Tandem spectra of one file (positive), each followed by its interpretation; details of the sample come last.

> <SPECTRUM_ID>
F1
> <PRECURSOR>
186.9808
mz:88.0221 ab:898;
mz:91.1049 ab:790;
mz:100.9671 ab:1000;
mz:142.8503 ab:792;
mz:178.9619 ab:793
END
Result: Likely inorganic or metal-containing ion. Eluted at 309 s. Collision energy 50.

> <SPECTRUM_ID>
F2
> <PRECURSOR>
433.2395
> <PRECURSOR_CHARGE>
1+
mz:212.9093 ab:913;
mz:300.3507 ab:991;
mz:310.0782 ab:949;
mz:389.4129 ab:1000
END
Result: Ion formula probably C28H34ClN2+. Some main peaks are unassigned, so the spectrum may be mixed. Eluted at 365 s. Collision energy 50.

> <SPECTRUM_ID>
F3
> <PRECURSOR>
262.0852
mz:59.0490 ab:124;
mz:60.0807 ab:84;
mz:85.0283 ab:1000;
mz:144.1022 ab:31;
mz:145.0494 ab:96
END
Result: Formula candidates: C9H16N3O4S+ 0.85; C17H12NO2+ 0.12. Under C9H16N3O4S+: assigned ions: 145.0494 C6H9O4+, 85.0283 C4H5O2+, 60.0807 C3H10N+, 59.0490 C3H7O+. The spectrum may be mixed. Eluted at 325 s. Collision energy 50.

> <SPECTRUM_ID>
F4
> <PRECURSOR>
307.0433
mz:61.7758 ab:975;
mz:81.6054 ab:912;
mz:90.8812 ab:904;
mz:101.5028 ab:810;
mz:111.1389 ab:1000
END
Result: Ion formula probably C10H12KN4O5+. This ion alone may not settle the call. Some main peaks are unassigned, so the spectrum may be mixed. Eluted at 317 s. Collision energy 50.

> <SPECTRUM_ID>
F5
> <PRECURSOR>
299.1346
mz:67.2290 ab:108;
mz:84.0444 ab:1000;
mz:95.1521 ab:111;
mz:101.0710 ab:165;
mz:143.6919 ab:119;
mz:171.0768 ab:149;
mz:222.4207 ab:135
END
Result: Ion C12H19N4O5+, likely [M+H]+ of C12H18N4O5; structure open. Eluted at 352 s. Collision energy 50.
Peak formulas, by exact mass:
- 171.0768 C7H11N2O3+
- 101.0710 C4H9N2O+
- 84.0444 C4H6NO+
Candidates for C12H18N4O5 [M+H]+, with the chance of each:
- 16% CC(=O)NC(CCC(N)=O)C(=O)NC1CCC(=O)NC1=O (in silico)
- 3% CC(=O)NC(CCC(N)=O)C(=O)NC(=O)C1CCC(=O)N1 (in silico)
- 81% something else

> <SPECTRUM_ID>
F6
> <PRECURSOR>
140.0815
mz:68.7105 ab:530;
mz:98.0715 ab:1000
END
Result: Ion C6H10N3O+, likely [M+H]+ of C6H9N3O; structure open. This scan alone may not settle the call. Eluted at 317 s. Collision energy 50.
Peak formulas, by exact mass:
- 98.0715 C4H8N3+ (C2H2O lost)

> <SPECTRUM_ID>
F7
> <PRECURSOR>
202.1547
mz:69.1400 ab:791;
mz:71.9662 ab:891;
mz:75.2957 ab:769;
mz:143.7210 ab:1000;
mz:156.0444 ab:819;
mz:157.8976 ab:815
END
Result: Ion formula probably C9H20N3O2+. This scan alone may not settle the call. Some main peaks are unassigned, so the spectrum may be mixed. Eluted at 363 s. Collision energy 50.

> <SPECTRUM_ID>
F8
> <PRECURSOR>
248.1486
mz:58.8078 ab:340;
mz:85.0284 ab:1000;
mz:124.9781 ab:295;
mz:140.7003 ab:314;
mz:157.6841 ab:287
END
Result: Composition C11H22NO5+; not identified further. This scan alone may not settle the call. Some main peaks are unassigned, so the spectrum may be mixed. Eluted at 365 s. Collision energy 50.

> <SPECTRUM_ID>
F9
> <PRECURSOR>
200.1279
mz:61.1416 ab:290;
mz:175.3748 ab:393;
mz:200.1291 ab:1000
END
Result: Ion formula probably C10H18NO3+. This scan alone may not settle the call. Eluted at 339 s. Collision energy 50.

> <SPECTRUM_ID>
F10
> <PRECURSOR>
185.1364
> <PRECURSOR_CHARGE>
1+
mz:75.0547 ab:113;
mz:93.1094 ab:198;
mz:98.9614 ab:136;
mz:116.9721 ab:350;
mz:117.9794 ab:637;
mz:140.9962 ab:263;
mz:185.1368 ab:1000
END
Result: Ion formula probably C10H18NO2+. The selected precursor is its M+1 isotope peak. The spectrum may be mixed. Eluted at 363 s. Collision energy 50.

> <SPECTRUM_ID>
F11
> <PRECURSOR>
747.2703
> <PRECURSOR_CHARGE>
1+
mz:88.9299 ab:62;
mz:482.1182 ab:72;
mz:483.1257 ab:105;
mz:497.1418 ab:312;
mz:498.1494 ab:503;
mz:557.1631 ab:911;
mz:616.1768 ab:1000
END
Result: Formula candidates: C34H43N4O15+ 0.14. Eluted at 339 s. Collision energy 50.

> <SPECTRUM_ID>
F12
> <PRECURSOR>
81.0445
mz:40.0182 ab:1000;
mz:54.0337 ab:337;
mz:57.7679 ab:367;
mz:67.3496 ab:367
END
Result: Composition C4H5N2+; not identified further. Eluted at 316 s. Collision energy 50.
Peak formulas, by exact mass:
- 54.0337 C3H4N+ (HCN lost)
- 40.0182 C2H2N+ (C2H3N lost)

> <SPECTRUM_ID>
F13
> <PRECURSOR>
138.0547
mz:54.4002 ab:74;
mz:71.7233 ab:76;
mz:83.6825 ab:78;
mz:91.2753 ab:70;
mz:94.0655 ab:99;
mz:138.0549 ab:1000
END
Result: Composition C7H8NO2+; not identified further. This scan alone may not settle the call. Eluted at 393 s. Collision energy 50.

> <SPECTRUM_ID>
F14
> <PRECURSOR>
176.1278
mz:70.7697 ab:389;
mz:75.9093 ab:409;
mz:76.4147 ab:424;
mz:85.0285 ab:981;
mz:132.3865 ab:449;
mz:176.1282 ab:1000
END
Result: Composition C8H18NO3+; not identified further. This scan alone may not settle the call. Eluted at 330 s. Collision energy 50.

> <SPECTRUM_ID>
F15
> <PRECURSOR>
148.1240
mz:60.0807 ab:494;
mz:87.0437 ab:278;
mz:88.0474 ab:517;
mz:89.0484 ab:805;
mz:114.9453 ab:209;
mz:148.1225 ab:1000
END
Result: Ion formula probably C7H16NO2+. The selected precursor is its M+2 isotope peak. The spectrum may be mixed. Eluted at 391 s. Collision energy 50.

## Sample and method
Mass spectrometer: Thermo Orbitrap Exploris 240
Run type: pooled QC
Sample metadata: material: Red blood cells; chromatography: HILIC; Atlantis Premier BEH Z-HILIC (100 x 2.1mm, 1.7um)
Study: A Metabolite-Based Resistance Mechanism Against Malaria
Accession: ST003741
